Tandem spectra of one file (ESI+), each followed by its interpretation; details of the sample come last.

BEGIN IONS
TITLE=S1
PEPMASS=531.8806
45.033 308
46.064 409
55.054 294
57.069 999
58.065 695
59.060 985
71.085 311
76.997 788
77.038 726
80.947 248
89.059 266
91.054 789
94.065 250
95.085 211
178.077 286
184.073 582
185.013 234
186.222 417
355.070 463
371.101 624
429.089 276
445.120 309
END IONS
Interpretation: By mass alone: 91.054 C7H7+, 77.038 C6H5+, 59.060 C2H7N2+. Often a marker: 91.054 (benzyl or tropylium); isomers are possible. RT 20.5 min.

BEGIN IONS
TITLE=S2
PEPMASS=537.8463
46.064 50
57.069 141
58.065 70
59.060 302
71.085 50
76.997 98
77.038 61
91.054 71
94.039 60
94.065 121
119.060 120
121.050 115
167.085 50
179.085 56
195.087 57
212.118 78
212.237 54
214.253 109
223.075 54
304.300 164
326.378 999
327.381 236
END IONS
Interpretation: By mass alone: 94.065 C6H8N+, 91.054 C7H7+, 59.060 C2H7N2+. RT 20.5 min.

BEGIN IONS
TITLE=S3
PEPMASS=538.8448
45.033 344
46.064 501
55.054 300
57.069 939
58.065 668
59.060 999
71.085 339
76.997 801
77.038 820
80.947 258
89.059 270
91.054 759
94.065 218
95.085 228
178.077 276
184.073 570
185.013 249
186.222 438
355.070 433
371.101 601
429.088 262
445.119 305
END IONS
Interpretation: By mass alone: 91.054 C7H7+, 59.060 C2H7N2+, 58.065 C3H8N+. Often a marker: 91.054 (benzyl or tropylium); isomers are possible. RT 20.5 min.

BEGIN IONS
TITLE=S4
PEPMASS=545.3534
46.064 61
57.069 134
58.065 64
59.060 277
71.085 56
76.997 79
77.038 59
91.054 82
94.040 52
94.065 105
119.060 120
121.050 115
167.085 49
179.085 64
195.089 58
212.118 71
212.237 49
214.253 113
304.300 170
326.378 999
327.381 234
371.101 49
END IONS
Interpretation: By mass alone: 94.065 C6H8N+, 91.054 C7H7+, 59.060 C2H7N2+. RT 20.5 min.

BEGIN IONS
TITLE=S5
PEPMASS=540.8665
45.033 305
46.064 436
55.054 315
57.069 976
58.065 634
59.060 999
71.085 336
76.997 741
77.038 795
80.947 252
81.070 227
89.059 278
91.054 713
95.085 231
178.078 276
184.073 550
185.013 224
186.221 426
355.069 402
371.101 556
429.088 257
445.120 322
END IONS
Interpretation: By mass alone: 91.054 C7H7+, 71.085 C5H11+, 58.065 C3H8N+. Often a marker: 91.054 (benzyl or tropylium); isomers are possible. RT 20.5 min.

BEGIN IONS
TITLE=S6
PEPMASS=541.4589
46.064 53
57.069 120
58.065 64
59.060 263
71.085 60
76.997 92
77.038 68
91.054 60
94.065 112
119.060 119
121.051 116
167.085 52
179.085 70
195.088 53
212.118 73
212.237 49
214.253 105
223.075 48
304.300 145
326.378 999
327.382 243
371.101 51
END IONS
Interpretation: By mass alone: 119.060 C7H7N2+, 94.065 C6H8N+, 58.065 C3H8N+. RT 20.5 min.

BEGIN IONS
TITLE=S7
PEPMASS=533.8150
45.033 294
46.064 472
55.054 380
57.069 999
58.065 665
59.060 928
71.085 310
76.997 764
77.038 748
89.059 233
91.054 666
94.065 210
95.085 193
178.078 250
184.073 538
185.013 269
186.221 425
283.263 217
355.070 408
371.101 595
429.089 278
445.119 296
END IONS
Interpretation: By mass alone: 91.054 C7H7+, 59.060 C2H7N2+, 58.065 C3H8N+. Often a marker: 91.054 (benzyl or tropylium); isomers are possible. RT 20.5 min.

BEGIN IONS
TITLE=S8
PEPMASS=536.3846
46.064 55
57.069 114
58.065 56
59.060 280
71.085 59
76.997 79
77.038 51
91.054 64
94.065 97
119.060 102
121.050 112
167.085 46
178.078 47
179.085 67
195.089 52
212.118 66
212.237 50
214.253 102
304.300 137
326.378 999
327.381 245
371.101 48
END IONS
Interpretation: By mass alone: 94.065 C6H8N+, 91.054 C7H7+, 59.060 C2H7N2+. RT 20.6 min.

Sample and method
Species named by the depositors: Water
Run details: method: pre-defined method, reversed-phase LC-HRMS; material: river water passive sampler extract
Tags: Network
